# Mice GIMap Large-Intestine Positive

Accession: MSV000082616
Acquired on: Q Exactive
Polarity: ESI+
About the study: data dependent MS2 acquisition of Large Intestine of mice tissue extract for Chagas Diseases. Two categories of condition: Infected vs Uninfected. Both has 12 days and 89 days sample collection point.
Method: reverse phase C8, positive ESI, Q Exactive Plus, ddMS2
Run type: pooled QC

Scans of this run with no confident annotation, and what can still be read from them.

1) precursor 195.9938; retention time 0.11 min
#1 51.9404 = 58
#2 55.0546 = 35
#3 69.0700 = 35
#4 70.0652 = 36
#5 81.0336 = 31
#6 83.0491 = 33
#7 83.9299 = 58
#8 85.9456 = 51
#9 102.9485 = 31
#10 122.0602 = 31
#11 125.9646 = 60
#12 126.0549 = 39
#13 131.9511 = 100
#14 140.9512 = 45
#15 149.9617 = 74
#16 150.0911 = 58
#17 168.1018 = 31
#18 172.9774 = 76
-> No confident formula. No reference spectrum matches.

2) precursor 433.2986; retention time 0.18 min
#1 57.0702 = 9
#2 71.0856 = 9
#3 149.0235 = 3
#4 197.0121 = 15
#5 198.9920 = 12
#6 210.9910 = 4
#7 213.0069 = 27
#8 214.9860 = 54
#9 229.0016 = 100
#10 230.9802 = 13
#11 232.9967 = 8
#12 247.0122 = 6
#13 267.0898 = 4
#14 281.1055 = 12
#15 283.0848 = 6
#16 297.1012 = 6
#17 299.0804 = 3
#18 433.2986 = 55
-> Low-mass fragments fit 71.0856 C5H11+, 57.0702 C4H9+. No confident formula. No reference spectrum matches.

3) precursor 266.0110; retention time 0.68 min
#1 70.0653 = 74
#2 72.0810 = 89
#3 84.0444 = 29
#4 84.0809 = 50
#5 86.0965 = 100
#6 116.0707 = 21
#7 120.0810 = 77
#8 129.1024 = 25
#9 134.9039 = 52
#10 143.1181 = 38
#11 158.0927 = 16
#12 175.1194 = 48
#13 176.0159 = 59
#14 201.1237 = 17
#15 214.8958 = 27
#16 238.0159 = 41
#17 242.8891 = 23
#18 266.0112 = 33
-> Neutral losses: CO to 238.0159. No confident formula. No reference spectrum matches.

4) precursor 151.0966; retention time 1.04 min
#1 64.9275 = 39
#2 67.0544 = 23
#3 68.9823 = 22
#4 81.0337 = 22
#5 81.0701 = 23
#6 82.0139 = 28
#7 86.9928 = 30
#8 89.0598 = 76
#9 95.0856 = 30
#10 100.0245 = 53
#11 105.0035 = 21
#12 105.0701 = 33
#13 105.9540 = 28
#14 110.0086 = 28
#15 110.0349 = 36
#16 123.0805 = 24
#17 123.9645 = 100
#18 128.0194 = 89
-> Composition C6H15O4+; not identified further.

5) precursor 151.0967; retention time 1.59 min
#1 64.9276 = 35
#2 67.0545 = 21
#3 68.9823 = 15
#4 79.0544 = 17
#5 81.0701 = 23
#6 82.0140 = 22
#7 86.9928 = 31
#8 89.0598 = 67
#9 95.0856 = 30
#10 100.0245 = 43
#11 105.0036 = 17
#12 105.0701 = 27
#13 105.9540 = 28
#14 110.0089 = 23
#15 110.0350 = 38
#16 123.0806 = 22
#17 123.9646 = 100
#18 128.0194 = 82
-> Composition C6H15O4+; not identified further.

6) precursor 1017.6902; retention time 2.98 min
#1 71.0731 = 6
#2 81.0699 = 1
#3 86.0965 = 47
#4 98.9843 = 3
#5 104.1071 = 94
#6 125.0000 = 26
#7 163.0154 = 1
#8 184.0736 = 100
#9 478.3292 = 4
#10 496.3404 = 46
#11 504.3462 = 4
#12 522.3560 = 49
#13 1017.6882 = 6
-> Low-mass fragments fit 104.1071 C5H14NO+, 86.0965 C5H12N+. Possible markers: 104.1071 (choline). No confident formula. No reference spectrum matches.

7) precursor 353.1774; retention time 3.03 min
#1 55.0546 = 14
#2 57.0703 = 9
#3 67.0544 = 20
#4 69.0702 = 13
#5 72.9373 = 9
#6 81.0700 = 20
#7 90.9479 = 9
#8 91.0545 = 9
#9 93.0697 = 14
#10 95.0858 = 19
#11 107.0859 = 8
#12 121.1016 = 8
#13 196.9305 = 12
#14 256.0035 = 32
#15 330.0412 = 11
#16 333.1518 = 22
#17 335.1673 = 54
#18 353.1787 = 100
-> Neutral losses: H2O to 335.1673. Low-mass fragments fit 121.1016 C9H13+, 107.0859 C8H11+, 95.0858 C7H11+, 93.0697 C7H9+, 91.0545 C7H7+, 81.0700 C6H9+, 69.0702 C5H9+, 67.0544 C5H7+, 57.0703 C4H9+, 55.0546 C4H7+. Possible markers: 91.0545 (benzyl or tropylium). No confident formula. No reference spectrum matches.

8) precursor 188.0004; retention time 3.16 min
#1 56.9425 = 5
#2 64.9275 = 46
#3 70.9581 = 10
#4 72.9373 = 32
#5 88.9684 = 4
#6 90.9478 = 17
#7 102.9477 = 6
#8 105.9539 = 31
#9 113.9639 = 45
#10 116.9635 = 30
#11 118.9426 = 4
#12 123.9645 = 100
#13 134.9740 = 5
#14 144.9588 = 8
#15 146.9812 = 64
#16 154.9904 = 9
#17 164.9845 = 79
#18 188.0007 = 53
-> Reads as inorganic or metal-containing ion.

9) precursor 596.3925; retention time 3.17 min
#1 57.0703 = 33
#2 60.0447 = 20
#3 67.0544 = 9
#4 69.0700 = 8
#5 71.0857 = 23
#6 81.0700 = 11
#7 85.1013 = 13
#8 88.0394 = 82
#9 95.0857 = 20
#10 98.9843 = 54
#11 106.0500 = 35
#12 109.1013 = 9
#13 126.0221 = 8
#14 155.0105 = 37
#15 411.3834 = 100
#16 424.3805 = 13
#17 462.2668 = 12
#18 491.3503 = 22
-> A weak lead: LPS 23:0, C29H58NO9P, [M+H]+.
Peak assignments: 57.0703: C4H9+; 60.0447: C2H6NO+; 67.0544: C5H7+; 69.0700: C5H9+; 71.0857: C5H11+; 81.0700: C6H9+; 85.1013: C6H13+; 88.0394: C3H6NO2+; 95.0857: C7H11+; 98.9843: H4O4P+; 106.0500: C3H8NO3+; 109.1013: C8H13+; 155.0105: C3H8O5P+; 411.3834: C26H51O3+; 491.3503: C26H52O6P+

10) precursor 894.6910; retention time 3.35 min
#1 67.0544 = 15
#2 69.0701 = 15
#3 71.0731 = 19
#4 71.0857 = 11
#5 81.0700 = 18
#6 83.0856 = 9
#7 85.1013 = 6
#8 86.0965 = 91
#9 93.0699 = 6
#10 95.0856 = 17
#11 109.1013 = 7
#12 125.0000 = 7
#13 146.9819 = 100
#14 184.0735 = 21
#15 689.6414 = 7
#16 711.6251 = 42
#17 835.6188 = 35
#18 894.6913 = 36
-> Ion C50H98NNaO8P+, likely [M+Na]+ of C50H98NO8P; structure open. Likely class: Glycerophospholipids.
Peak assignments: 67.0544: C5H7+; 69.0701: C5H9+; 71.0857: C5H11+; 81.0700: C6H9+; 83.0856: C6H11+; 85.1013: C6H13+; 86.0965: C5H12N+; 93.0699: C7H9+; 95.0856: C7H11+; 109.1013: C8H13+; 146.9819: C2H5NaO4P+; 689.6414: C43H86NaO4+; 711.6251: C45H84NaO4+; 835.6188: C47H89NaO8P+ (loss of C3H9N); 894.6913: C50H98NNaO8P+ (precursor)

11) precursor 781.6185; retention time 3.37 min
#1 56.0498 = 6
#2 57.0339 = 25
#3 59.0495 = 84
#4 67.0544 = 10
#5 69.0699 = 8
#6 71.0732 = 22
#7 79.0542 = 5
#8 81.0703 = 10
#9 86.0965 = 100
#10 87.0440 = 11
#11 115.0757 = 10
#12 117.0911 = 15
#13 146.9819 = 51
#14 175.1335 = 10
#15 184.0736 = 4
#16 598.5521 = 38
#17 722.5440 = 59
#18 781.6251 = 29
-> Likely the lipid SM 38:1;O2 (C43H87N2O6P, [M+Na]+).
Peak assignments: 56.0498: C3H6N+; 57.0339: C3H5O+; 59.0495: C3H7O+; 67.0544: C5H7+; 69.0699: C5H9+; 79.0542: C6H7+; 81.0703: C6H9+; 86.0965: C5H12N+; 87.0440: C4H7O2+; 115.0757: C6H11O2+; 117.0911: C6H13O2+; 146.9819: C2H5NaO4P+; 175.1335: C9H19O3+; 598.5521: C38H73NNaO2+; 781.6251: C43H87N2NaO6P+ (precursor)

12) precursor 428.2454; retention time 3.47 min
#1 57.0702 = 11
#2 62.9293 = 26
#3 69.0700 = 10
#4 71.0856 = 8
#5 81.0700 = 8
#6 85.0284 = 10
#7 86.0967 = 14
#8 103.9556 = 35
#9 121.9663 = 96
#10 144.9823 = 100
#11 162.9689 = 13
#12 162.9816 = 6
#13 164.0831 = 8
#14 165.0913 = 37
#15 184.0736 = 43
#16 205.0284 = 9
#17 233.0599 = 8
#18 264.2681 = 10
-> Low-mass fragments fit 165.0913 C10H13O2+, 86.0967 C5H12N+, 85.0284 C4H5O2+, 81.0700 C6H9+, 71.0856 C5H11+, 69.0700 C5H9+, 57.0702 C4H9+. No confident formula. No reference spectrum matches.

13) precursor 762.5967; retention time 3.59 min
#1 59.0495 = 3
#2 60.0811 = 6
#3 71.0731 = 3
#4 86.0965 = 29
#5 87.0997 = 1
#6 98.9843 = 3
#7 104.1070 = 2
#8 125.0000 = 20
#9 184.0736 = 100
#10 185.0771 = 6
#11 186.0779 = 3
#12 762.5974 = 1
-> Low-mass fragments fit 86.0965 C5H12N+, 60.0811 C3H10N+. No confident formula. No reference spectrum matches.

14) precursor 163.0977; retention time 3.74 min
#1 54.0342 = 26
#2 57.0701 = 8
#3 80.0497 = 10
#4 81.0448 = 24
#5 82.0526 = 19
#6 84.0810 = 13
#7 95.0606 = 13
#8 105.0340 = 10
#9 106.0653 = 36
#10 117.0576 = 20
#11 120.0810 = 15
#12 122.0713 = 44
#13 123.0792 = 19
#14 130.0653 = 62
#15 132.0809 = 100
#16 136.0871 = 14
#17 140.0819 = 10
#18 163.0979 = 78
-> Composition C8H11N4+; not identified further.

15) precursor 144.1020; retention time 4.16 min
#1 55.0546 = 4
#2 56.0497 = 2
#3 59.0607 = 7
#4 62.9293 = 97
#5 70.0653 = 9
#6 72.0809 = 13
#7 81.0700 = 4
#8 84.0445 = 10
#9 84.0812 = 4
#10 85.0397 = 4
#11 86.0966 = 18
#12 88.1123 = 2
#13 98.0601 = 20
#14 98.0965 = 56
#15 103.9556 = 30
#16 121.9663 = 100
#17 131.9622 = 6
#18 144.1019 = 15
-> Composition C7H14NO2+; not identified further. Some main peaks are unassigned, so the spectrum may be mixed.

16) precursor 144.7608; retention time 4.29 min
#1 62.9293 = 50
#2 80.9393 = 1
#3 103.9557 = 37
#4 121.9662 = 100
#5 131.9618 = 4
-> Reads as inorganic or metal-containing ion.

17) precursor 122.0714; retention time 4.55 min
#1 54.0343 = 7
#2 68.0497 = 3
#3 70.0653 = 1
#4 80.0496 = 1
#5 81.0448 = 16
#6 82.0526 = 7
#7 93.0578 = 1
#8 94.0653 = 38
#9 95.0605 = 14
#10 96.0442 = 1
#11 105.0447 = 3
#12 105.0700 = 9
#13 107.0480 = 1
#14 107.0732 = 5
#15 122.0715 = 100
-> Composition C6H8N3+; not identified further.

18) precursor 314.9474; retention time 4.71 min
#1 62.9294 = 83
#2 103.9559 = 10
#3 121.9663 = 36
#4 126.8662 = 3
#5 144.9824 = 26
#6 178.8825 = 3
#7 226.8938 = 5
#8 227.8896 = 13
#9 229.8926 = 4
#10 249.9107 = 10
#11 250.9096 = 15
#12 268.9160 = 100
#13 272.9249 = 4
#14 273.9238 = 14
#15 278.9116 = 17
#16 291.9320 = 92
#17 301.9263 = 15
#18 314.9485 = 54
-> Reads as inorganic or metal-containing ion.

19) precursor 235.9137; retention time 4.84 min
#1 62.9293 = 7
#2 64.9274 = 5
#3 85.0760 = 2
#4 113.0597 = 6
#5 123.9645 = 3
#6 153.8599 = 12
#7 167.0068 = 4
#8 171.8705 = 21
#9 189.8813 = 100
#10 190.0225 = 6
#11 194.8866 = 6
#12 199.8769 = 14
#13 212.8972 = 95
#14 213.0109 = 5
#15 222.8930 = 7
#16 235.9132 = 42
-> Reads as inorganic or metal-containing ion.

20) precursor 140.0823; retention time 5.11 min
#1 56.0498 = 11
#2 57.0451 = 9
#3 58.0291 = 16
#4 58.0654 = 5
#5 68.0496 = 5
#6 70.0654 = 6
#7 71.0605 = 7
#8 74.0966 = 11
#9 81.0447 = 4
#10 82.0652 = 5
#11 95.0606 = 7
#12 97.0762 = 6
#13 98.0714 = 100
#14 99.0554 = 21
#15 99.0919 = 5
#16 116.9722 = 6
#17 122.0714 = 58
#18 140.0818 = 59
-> Ion C6H10N3O+, likely [M+H]+ of C6H9N3O; structure open.
Peak assignments: 56.0498: C3H6N+ (loss of C3H4N2O); 57.0451: C2H5N2+ (loss of C4H5NO); 58.0291: C2H4NO+ (loss of C4H6N2); 58.0654: C3H8N+ (loss of C3H2N2O); 68.0496: C4H6N+ (loss of C2H4N2O); 70.0654: C4H8N+ (loss of C2H2N2O); 71.0605: C3H7N2+ (loss of C3H3NO); 82.0652: C5H8N+ (loss of CH2N2O); 95.0606: C5H7N2+ (loss of CH3NO); 97.0762: C5H9N2+ (loss of HNCO); 98.0714: C4H8N3+ (loss of C2H2O); 99.0554: C4H7N2O+ (loss of C2H3N); 122.0714: C6H8N3+ (loss of H2O); 140.0818: C6H10N3O+ (precursor)

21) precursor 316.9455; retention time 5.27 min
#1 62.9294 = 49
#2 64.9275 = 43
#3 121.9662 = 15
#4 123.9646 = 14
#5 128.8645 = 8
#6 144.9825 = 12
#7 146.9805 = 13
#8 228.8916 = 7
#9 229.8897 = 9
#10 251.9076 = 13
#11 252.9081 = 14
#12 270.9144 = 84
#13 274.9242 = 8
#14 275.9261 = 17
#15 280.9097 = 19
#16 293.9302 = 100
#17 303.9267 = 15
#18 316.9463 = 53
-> Reads as inorganic or metal-containing ion.

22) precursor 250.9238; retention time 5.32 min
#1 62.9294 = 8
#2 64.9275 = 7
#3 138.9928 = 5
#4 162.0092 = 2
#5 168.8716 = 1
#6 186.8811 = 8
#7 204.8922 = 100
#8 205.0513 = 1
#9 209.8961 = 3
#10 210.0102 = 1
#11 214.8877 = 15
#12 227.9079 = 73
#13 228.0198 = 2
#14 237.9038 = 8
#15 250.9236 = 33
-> Reads as inorganic or metal-containing ion.

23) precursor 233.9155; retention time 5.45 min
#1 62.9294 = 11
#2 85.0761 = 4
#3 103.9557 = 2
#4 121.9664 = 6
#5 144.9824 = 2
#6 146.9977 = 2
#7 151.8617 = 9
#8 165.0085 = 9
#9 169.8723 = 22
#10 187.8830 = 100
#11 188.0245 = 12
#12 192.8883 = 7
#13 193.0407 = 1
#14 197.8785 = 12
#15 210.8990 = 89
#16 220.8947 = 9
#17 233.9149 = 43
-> Reads as inorganic or metal-containing ion.

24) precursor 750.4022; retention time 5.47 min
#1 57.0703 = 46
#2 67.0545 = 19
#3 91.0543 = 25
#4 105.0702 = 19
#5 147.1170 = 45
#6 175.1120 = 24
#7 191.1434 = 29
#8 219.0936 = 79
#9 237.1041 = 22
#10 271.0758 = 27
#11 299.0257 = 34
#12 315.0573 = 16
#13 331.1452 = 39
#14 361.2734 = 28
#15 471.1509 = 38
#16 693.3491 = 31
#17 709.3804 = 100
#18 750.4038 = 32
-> Low-mass fragments fit 147.1170 C11H15+, 105.0702 C8H9+, 91.0543 C7H7+, 67.0545 C5H7+, 57.0703 C4H9+. Possible markers: 91.0543 (benzyl or tropylium). No confident formula. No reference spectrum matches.

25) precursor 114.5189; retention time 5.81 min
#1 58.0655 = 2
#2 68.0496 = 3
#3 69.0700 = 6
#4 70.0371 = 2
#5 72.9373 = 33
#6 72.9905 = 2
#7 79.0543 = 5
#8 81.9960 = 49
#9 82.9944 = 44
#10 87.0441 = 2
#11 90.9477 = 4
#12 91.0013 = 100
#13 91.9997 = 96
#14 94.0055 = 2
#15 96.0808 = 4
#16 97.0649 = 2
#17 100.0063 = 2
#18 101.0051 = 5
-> No confident formula. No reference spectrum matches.
